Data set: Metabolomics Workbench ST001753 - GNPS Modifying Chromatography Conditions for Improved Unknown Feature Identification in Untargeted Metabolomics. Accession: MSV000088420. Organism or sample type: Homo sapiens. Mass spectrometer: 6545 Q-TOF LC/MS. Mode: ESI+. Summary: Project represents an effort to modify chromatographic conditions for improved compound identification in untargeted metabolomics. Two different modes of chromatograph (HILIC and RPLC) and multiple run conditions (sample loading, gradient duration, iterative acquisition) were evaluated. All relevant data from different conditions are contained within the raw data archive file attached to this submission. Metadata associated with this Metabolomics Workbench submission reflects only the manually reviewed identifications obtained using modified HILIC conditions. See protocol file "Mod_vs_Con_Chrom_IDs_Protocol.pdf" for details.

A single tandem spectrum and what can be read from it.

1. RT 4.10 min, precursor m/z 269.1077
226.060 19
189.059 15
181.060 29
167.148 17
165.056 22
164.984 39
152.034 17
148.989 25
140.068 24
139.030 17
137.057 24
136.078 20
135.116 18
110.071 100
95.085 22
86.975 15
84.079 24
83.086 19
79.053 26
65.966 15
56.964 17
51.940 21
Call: Fragments with one fitting formula: 83.086 C6H11+.
